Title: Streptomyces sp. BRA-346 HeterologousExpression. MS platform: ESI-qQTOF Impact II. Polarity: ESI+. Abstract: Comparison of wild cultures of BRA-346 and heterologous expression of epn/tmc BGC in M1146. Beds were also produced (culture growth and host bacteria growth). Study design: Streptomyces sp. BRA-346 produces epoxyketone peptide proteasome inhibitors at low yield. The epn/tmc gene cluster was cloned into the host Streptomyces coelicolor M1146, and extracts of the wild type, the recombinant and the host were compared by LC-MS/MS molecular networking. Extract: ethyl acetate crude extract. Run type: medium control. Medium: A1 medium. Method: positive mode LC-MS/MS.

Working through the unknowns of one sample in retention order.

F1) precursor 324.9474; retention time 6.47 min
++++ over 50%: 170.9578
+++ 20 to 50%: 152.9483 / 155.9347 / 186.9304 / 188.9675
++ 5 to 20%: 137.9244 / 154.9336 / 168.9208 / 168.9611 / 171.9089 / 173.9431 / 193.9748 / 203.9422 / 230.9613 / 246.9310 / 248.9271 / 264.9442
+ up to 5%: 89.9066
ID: Likely inorganic or metal-containing ion. (p = 0.80)

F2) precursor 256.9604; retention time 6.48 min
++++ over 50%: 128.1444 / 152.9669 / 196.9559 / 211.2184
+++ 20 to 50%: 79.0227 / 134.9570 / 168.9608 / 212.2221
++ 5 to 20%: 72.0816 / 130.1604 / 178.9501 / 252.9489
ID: Not annotated.

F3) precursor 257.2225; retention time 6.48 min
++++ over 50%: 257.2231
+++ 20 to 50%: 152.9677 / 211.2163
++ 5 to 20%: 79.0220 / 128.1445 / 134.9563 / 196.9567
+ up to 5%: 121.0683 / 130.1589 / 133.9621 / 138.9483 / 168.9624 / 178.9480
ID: Tentative composition C14H29N2O2+.

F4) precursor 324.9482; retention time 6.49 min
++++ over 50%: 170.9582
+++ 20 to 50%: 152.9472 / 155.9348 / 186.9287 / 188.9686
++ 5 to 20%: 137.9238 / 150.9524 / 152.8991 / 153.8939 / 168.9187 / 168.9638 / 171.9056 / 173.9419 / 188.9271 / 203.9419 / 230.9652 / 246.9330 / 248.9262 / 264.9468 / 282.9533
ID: Likely inorganic or metal-containing ion. (p = 0.80)

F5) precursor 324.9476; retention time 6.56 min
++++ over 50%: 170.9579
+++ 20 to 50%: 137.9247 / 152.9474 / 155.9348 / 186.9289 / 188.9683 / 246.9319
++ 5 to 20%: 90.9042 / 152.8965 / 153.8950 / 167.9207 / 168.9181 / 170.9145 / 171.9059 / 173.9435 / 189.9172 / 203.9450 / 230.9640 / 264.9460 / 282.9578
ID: Likely inorganic or metal-containing ion. (p = 0.80)

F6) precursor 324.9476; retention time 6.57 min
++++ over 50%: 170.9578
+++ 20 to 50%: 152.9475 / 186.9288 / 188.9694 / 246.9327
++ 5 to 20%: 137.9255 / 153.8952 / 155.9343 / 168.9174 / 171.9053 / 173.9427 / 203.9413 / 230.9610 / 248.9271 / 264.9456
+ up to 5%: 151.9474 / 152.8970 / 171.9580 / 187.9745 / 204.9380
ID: Likely inorganic or metal-containing ion. (p = 0.80)

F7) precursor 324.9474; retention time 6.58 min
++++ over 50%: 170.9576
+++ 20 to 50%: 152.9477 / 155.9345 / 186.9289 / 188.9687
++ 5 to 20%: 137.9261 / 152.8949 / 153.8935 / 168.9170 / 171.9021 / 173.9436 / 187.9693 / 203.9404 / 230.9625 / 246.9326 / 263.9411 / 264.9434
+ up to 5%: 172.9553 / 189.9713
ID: Likely inorganic or metal-containing ion. (p = 0.80)

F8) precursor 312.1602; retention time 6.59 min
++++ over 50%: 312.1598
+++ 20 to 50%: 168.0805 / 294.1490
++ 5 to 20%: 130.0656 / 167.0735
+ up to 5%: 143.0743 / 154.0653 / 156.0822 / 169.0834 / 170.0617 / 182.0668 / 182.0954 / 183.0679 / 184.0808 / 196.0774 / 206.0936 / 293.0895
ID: Ion formula C19H22NO3+; adduct and structure open. (p = 0.96).
Assigned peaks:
  312.1598 C19H22NO3+ (precursor)
  294.1490 C19H20NO2+ (loss of H2O)
  196.0774 C13H10NO+
  182.0954 C10H14O3+•
  167.0735 C12H9N+•
  156.0822 C11H10N+
  154.0653 C11H8N+
  130.0656 C9H8N+
